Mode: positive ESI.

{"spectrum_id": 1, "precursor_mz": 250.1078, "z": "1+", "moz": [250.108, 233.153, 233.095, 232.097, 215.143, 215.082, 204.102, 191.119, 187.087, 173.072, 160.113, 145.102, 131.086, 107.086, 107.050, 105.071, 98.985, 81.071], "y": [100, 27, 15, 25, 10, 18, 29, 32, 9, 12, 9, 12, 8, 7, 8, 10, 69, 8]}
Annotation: Mass differences fit H2O to 232.097, CH2O2 to 204.102. By mass alone: 160.113 C11H14N+, 145.102 C11H13+, 131.086 C10H11+, 107.086 C8H11+, 107.050 C7H7O+, 105.071 C8H9+, 81.071 C6H9+. Retention 9.0 min.

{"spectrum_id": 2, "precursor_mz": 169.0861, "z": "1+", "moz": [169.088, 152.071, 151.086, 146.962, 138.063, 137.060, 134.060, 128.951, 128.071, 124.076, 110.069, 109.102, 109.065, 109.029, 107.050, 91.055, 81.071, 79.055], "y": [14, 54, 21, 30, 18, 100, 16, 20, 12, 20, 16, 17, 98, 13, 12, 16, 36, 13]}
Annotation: Ion C9H13O3+, likely [M+H]+ of C9H12O3; structure open. Retention 9.1 min.
Possible structures for C9H12O3 [M+H]+ (probability): 2,6-Dimethoxy-4-methylphenol, COc1cc(C)cc(OC)c1O (0.09); methyl 2-methoxycyclohexa-2,5-diene-1-carboxylate, COC(=O)C1C=CCC=C1OC (0.04); methyl 6-methyl-2-oxocyclohex-3-ene-1-carboxylate, COC(=O)C1C(=O)C=CCC1C (0.03); not listed (0.84)
Fragment ions: 169.088: precursor; 137.060: C8H9O2+; 109.065: C7H9O+; 109.029: C6H5O2+; 107.050: C7H7O+; 91.055: C7H7+; 81.071: C6H9+; 79.055: C6H7+

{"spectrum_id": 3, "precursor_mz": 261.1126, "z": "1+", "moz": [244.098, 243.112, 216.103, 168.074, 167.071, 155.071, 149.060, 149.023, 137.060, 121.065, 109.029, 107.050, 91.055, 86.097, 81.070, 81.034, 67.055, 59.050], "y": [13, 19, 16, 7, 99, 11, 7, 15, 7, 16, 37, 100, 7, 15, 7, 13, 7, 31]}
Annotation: By mass alone: 155.071 C8H11O3+, 121.065 C8H9O+, 109.029 C6H5O2+, 107.050 C7H7O+, 91.055 C7H7+, 86.097 C5H12N+, 81.070 C6H9+, 81.034 C5H5O+, 67.055 C5H7+. Retention 8.9 min.

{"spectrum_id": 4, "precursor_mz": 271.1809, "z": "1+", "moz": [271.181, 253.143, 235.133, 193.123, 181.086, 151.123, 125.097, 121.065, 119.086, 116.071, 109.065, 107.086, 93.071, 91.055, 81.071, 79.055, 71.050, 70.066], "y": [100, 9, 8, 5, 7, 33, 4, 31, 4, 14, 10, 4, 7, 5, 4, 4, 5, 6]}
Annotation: By mass alone: 151.123 C9H15N2+, 125.097 C8H13O+, 121.065 C8H9O+, 119.086 C9H11+, 109.065 C7H9O+, 107.086 C8H11+, 93.071 C7H9+, 91.055 C7H7+, 81.071 C6H9+, 79.055 C6H7+, 71.050 C4H7O+, 70.066 C4H8N+. Retention 9.0 min.

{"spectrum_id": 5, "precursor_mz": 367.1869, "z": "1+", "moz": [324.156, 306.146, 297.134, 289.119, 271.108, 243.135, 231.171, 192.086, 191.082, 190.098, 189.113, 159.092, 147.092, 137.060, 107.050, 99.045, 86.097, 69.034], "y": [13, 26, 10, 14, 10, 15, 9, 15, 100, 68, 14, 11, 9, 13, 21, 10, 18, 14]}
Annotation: By mass alone: 159.092 C10H11N2+, 147.092 C9H11N2+, 107.050 C7H7O+, 99.045 C5H7O2+, 86.097 C5H12N+, 69.034 C4H5O+. Retention 9.1 min.

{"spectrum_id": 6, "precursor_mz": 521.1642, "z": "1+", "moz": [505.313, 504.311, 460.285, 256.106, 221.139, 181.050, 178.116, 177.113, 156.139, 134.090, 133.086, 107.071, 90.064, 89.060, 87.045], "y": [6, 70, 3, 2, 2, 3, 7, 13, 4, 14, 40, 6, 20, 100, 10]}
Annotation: By mass alone: 133.086 C6H13O3+, 107.071 C4H11O3+, 89.060 C4H9O2+, 87.045 C4H7O2+. Retention 8.9 min.

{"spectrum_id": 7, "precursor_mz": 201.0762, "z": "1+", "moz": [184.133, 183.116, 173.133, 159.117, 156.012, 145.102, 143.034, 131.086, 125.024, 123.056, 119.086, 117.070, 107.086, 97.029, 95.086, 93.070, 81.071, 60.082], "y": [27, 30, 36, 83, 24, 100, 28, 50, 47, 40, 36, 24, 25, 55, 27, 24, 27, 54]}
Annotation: Ion formula probably C9H13O5+. Another ion of the same compound would help confirm this. Retention 9.1 min.

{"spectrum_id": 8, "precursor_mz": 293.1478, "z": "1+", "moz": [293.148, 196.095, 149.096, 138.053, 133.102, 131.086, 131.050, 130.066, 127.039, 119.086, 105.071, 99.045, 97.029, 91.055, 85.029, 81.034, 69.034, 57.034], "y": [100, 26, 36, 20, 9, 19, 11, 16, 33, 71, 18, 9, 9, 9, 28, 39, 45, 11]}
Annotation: By mass alone: 149.096 C10H13O+, 133.102 C10H13+, 127.039 C6H7O3+, 119.086 C9H11+, 105.071 C8H9+, 99.045 C5H7O2+, 97.029 C5H5O2+, 91.055 C7H7+, 85.029 C4H5O2+, 81.034 C5H5O+. Retention 9.1 min.

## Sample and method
Organism or sample type: Cyrtopodium glutiniferum
MS platform: Q Exactive Plus
Preparation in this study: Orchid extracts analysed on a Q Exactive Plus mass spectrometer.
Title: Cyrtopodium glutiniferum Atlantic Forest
